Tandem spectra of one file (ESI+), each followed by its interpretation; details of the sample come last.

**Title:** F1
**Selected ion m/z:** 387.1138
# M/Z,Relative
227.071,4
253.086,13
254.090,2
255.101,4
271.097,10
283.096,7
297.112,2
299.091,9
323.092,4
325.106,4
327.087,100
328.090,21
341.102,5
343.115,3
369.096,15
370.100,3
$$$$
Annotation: [M+H]+ of C20H18O8; a weak lead is COc1cc(C2=CC(=O)OC2CC(=O)O)c(OC)c(O)c1-c1ccc(O)cc1 or something close to it. Estimated probability 0.60. RT 330 s.
Possible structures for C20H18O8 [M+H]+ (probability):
- 18% COc1cc(C2=CC(=O)OC2CC(=O)O)c(OC)c(O)c1-c1ccc(O)cc1
- 82% none of these
Fragment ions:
- m/z 253.086 C16H13O3+
- m/z 255.101 C16H15O3+
- m/z 271.097 C16H15O4+
- m/z 283.096 C17H15O4+
- m/z 299.091 C17H15O5+ (loss of C3H4O3)
- m/z 323.092 C19H15O5+ (loss of CH2O2 + H2O)
- m/z 325.106 C19H17O5+ (loss of CH2O3)
- m/z 327.087 C18H15O6+ (loss of C2H4O2)
- m/z 341.102 C19H17O6+ (loss of CH2O2)
- m/z 369.096 C20H17O7+ (loss of H2O)

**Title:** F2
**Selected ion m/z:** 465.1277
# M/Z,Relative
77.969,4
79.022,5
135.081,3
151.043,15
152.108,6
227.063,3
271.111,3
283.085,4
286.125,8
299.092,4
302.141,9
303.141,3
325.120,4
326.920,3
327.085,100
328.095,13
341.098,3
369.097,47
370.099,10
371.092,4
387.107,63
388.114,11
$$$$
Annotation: By mass alone: 152.108 C9H14NO+. Ranked ion formulas (unconfirmed): C20H25N4O5S2+ (97% of fragment height). RT 332 s.

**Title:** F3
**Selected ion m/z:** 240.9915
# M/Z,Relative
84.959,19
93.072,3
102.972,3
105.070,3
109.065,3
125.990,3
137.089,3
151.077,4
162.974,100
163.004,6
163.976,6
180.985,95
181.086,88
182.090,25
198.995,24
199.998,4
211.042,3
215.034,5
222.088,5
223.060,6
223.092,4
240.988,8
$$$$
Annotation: Reads as inorganic or metal-containing ion. Estimated probability 0.80. RT 329 s.

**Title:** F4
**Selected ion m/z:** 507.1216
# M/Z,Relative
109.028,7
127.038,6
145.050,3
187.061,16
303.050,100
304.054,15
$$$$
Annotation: [M+H]+ of C23H22O13; probably Quercetin-3-O-glucosyl-6''-acetate, CC(=O)OCC1OC(Oc2c(-c3ccc(O)c(O)c3)oc3cc(O)cc(O)c3c2=O)C(O)C(O)C1O or a near isomer. Class: Flavonoids. Estimated probability 0.88. RT 295 s.
Possible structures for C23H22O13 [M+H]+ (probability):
- 19% Quercetin-3-O-glucosyl-6''-acetate, CC(=O)OCC1OC(Oc2c(-c3ccc(O)c(O)c3)oc3cc(O)cc(O)c3c2=O)C(O)C(O)C1O
- 81% none of these
Fragment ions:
- m/z 109.028 C6H5O2+
- m/z 127.038 C6H7O3+
- m/z 187.061 C8H11O5+
- m/z 303.050 C15H11O7+

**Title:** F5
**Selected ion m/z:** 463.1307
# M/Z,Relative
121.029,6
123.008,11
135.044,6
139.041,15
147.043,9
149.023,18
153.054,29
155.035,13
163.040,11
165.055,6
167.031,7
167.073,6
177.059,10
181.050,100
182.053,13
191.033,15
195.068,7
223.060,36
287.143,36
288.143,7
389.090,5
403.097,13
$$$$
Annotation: Ranked ion formulas (unconfirmed): C20H23N4O7S+ (100% of fragment height). RT 280 s.

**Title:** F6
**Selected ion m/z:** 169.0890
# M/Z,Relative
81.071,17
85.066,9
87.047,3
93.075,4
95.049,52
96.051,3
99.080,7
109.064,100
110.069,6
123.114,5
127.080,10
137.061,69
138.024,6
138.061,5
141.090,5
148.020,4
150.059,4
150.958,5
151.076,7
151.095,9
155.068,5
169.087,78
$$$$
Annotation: Likely formula C9H12O3 ([M+H]+, ion C9H13O3+). Estimated probability 0.84. RT 304 s.
Fragment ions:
- m/z 81.071 C6H9+ (loss of C3H4O3)
- m/z 85.066 C5H9O+ (loss of C4H4O2)
- m/z 95.049 C6H7O+ (loss of C3H6O2)
- m/z 99.080 C6H11O+ (loss of C3H2O2)
- m/z 109.064 C7H9O+ (loss of C2H4O2)
- m/z 137.061 C8H9O2+ (loss of CH4O)
- m/z 141.090 C8H13O2+ (loss of CO)
- m/z 151.076 C9H11O2+ (loss of H2O)
- m/z 169.087 C9H13O3+ precursor

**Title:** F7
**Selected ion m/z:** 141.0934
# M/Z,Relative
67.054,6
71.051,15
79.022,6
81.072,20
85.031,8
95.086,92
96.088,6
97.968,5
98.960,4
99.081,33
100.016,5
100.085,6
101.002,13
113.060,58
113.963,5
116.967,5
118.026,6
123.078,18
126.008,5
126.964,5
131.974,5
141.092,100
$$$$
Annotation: Neutral losses: C2H4O2 to 81.072. RT 291 s.

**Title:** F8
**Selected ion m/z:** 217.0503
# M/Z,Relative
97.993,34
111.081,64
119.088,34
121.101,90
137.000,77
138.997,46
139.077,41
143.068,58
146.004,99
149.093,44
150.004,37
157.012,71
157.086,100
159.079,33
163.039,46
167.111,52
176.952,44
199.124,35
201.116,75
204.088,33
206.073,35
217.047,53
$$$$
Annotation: Ion formula probably C10H10NaO4+. This scan alone may not settle the call. Some main peaks are unassigned, so the spectrum may be mixed. RT 321 s.

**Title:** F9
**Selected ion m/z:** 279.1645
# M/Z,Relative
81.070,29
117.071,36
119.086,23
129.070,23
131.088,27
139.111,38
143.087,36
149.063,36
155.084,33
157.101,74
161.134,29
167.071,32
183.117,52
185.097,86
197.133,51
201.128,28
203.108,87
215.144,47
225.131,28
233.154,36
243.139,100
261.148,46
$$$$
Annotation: Neutral losses: 3 H2O to 225.131. By mass alone: 161.134 C12H17+, 143.087 C11H11+, 119.086 C9H11+, 117.071 C9H9+, 81.070 C6H9+. RT 294 s.

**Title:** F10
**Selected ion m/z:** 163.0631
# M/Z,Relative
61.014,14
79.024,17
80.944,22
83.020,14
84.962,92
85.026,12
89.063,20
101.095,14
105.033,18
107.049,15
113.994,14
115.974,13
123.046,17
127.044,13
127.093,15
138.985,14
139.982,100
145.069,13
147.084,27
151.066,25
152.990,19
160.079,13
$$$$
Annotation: Neutral losses: C2H2O3 to 89.063. By mass alone: 123.046 C7H7O2+. RT 278 s.

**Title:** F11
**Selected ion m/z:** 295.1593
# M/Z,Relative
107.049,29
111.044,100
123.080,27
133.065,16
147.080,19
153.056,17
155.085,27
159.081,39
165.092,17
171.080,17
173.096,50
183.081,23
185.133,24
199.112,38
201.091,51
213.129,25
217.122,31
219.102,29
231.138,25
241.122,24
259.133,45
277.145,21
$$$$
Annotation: Probably not a sample metabolite as such: calcium adduct ion, CaC15H27O3+. Estimated probability 0.51. RT 296 s.

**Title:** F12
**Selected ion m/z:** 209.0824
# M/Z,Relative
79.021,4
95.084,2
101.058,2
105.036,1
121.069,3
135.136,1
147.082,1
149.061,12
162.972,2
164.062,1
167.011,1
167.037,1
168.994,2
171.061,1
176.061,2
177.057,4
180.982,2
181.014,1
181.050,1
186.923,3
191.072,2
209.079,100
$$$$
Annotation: Neutral losses: H2O to 191.072, C2H4 to 181.050, C2H4O2 to 149.061. RT 303 s.

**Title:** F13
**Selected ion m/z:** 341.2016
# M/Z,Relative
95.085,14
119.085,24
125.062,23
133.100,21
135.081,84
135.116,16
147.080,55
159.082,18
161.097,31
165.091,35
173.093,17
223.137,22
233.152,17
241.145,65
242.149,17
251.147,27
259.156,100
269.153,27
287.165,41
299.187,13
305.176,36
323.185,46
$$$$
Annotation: Ion formula probably C18H29O6+. Estimated probability 0.66. RT 301 s.
Fragment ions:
- m/z 95.085 C7H11+
- m/z 119.085 C9H11+
- m/z 135.081 C9H11O+
- m/z 147.080 C10H11O+
- m/z 159.082 C11H11O+
- m/z 161.097 C11H13O+
- m/z 165.091 C10H13O2+
- m/z 241.145 C13H21O4+
- m/z 259.156 C13H23O5+ (loss of C5H6O)
- m/z 269.153 C18H21O2+ (loss of H8O4)
- m/z 287.165 C18H23O3+ (loss of 3 H2O)
- m/z 299.187 C16H27O5+ (loss of C2H2O)
- m/z 305.176 C18H25O4+ (loss of 2 H2O)
- m/z 323.185 C18H27O5+ (loss of H2O)

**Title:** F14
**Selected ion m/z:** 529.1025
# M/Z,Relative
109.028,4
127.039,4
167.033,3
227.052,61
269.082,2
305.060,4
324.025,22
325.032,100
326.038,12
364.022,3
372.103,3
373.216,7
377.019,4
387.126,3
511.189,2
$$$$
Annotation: [M+Na]+ of C23H22O13; a weak lead is Quercetin-3-O-glucosyl-6''-acetate, CC(=O)OCC1OC(Oc2c(-c3ccc(O)c(O)c3)oc3cc(O)cc(O)c3c2=O)C(O)C(O)C1O or something close to it. Class: Flavonoids. Estimated probability 0.55. RT 294 s.
Possible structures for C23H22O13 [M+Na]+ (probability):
- 55% Quercetin-3-O-glucosyl-6''-acetate, CC(=O)OCC1OC(Oc2c(-c3ccc(O)c(O)c3)oc3cc(O)cc(O)c3c2=O)C(O)C(O)C1O
- 45% none of these
Fragment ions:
- m/z 109.028 C6H5O2+
- m/z 227.052 C8H12NaO6+

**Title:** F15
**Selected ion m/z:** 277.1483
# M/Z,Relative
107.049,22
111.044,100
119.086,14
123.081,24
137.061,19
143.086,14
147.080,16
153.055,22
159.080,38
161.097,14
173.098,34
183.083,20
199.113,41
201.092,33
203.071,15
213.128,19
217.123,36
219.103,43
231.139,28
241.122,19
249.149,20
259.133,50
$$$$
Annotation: Probably not a sample metabolite as such: calcium adduct ion, CaC15H25O2+. Estimated probability 0.53. RT 296 s.

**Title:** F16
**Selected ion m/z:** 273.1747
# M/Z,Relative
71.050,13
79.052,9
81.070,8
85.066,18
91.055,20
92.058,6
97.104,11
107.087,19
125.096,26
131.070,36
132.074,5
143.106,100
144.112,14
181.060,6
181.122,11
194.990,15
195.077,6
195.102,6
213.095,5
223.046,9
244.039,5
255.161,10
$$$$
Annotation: By mass alone: 107.087 C8H11+, 85.066 C5H9O+, 81.070 C6H9+, 71.050 C4H7O+. RT 278 s.

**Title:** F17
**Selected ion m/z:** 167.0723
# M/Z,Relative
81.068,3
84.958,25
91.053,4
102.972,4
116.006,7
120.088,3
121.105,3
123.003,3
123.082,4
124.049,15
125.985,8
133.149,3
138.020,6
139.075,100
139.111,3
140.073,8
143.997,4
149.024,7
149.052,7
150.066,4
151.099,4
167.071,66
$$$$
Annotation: Ranked ion formulas (unconfirmed): C9H11O3+ (18% of fragment height). RT 285 s.

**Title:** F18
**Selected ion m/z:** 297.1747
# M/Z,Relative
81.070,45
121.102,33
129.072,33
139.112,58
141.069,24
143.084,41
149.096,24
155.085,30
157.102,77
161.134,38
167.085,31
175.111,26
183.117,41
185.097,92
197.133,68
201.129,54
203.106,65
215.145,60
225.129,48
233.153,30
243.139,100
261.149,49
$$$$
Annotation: By mass alone: 161.134 C12H17+, 121.102 C9H13+, 81.070 C6H9+. RT 294 s.

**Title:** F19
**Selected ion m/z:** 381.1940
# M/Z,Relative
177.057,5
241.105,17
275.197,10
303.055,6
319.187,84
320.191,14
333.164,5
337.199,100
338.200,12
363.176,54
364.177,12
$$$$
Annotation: Likely formula C18H30O7 ([M+Na]+, ion C18H30NaO7+). Estimated probability 0.87. RT 300 s.
Possible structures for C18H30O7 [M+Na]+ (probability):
- 19% CC(=CC(=O)O)C=C(C)CC(C)(O)CCCCC(O)C(CO)C(=O)O
- 11% CC(=CC(=O)O)C1OC1(C)CC(C)CCCCC(O)C(CO)C(=O)O
- 6% CC(=CC(=O)O)C=C(C)CC(CO)CCCCC(O)C(CO)C(=O)O
- 64% none of these
Fragment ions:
- m/z 241.105 C10H18NaO5+
- m/z 275.197 C16H28NaO2+
- m/z 319.187 C17H28NaO4+ (loss of CH2O3)
- m/z 337.199 C17H30NaO5+ (loss of CO2)
- m/z 363.176 C18H28NaO6+ (loss of H2O)

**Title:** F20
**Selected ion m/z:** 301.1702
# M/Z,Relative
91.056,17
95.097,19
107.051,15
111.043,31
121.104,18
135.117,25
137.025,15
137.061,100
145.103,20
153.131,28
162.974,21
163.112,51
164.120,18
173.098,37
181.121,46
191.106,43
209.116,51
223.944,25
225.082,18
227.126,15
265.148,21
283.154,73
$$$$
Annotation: Neutral losses: 2 H2O to 265.148, C6H12O6 to 121.104. By mass alone: 135.117 C10H15+, 91.056 C7H7+. RT 290 s.

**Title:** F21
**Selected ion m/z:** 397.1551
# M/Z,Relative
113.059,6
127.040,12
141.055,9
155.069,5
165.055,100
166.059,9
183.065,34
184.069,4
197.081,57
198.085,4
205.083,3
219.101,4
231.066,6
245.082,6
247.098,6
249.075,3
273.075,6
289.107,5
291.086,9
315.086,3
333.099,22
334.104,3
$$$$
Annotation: Ion formula probably C19H25O9+. This ion alone may not settle the call. Estimated probability 0.53. RT 323 s.
Fragment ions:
- m/z 113.059 C6H9O2+
- m/z 127.040 C6H7O3+
- m/z 141.055 C7H9O3+
- m/z 165.055 C9H9O3+
- m/z 183.065 C9H11O4+
- m/z 197.081 C10H13O4+
- m/z 231.066 C13H11O4+
- m/z 245.082 C14H13O4+
- m/z 247.098 C14H15O4+
- m/z 289.107 C16H17O5+
- m/z 291.086 C15H15O6+
- m/z 333.099 C17H17O7+ (loss of C2H8O2)

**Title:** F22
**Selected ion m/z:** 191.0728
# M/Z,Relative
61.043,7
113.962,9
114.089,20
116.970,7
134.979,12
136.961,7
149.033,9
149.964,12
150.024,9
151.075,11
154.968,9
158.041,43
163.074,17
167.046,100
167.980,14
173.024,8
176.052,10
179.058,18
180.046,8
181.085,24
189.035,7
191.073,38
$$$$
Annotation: Ion formula probably C11H11O3+. This scan alone may not settle the call. Some main peaks are unassigned, so the spectrum may be mixed. RT 312 s.

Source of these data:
MS platform: Maxis II HD Bruker q-TOF
Preparation in this study: Natural product library plate 15 injected at 5 or 10 uL; Bruker Maxis II HD q-TOF, data-dependent MS/MS with varied filtering windows.
Method: filtering window 3 Da
Material: NIH natural products library plate 15
Dataset: Filtering window from 0.5 to 10 Da - NIH natural products plate 15
